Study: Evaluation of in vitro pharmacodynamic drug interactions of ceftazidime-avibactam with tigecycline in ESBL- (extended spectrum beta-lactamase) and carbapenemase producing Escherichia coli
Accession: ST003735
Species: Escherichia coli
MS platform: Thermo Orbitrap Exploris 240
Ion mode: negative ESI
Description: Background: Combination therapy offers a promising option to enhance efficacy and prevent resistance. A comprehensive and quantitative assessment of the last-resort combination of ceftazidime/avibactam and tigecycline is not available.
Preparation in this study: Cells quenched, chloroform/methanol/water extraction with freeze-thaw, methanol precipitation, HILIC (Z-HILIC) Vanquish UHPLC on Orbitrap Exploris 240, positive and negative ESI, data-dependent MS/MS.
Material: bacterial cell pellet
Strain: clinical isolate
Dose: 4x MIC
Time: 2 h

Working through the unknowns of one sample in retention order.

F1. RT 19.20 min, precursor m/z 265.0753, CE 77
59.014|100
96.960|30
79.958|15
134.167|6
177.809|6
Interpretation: Best ion formula, uncertain: C10H17O6S-. This scan alone may not settle the call. Confidence 0.87.
Annotated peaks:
  59.014 = C2H3O2-
  96.960 = HO4S-

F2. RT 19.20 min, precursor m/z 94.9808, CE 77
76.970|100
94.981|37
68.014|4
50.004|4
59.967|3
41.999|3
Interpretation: Ion formula CH3O3S-; adduct and structure open. This scan alone may not settle the call. Confidence 0.96.
Annotated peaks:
  76.970 = CHO2S-
  94.981 = CH3O3S- precursor
Ranked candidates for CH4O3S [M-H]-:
  Methanesulfonic acid, CS(=O)(=O)O (22%)
  C=S(=O)(O)O (5%)
  other (73%)

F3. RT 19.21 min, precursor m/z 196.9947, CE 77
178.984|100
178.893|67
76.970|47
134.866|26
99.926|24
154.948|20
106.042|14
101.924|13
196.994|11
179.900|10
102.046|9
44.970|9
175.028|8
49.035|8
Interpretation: Reads as inorganic or metal-containing ion. Confidence 0.80. The spectrum may be mixed.

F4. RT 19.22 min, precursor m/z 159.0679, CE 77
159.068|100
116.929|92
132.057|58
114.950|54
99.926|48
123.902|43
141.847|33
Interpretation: Best ion formula, uncertain: C8H7N4-. This scan alone may not settle the call. Some main peaks are unassigned, so the spectrum may be mixed. The spectrum may be mixed.

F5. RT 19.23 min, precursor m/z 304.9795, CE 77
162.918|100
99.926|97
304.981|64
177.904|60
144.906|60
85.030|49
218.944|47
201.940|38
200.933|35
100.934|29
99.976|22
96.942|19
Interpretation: Reads as inorganic or metal-containing ion. Confidence 0.80.

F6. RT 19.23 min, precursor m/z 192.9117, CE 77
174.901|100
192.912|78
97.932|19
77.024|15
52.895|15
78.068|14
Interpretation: Reads as inorganic or metal-containing ion. Confidence 0.65.

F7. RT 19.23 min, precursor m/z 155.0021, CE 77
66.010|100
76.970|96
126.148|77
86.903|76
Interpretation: Best ion formula, uncertain: C3H7O5S-. This scan alone may not settle the call.

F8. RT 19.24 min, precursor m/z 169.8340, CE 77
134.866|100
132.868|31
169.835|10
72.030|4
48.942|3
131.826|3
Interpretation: Reads as inorganic or metal-containing ion. This scan alone may not settle the call. Confidence 0.78.

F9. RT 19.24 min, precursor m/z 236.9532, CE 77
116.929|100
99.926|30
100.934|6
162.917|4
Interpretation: Reads as inorganic or metal-containing ion. This scan alone may not settle the call. Confidence 0.78.

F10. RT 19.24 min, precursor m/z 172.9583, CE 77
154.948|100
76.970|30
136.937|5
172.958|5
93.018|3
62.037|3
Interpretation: Best ion formula, uncertain: C2H5O5S2-. This scan alone may not settle the call. Confidence 0.84.
Annotated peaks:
  76.970 = CHO2S-
  136.937 = C2HO3S2-
  154.948 = C2H3O4S2-
  172.958 = C2H5O5S2- precursor

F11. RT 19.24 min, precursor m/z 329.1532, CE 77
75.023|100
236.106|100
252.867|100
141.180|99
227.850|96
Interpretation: Best ion formula, uncertain: C17H26ClO4-. This scan alone may not settle the call. Some main peaks are unassigned, so the spectrum may be mixed.

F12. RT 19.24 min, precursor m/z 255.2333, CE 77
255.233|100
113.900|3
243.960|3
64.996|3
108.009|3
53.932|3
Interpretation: Ion formula C16H31O2-; adduct and structure open.

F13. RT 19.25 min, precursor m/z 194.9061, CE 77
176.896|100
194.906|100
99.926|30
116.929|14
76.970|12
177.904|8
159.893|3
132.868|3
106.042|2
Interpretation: Reads as inorganic or metal-containing ion. Confidence 0.80.

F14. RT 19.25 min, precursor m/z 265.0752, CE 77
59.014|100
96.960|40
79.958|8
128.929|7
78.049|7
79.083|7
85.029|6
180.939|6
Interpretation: Best ion formula, uncertain: C10H17O6S-. This scan alone may not settle the call. Confidence 0.87.
Annotated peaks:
  59.014 = C2H3O2-
  85.029 = C4H5O2-
  96.960 = HO4S-

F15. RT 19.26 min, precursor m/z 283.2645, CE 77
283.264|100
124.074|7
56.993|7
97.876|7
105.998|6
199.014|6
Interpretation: Ion formula C18H35O2-; adduct and structure open.

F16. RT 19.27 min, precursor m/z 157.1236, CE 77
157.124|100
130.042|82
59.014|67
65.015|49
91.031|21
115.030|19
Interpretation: Ion C9H17O2-, likely [M-H]- of C9H18O2; structure open. The spectrum may be mixed.
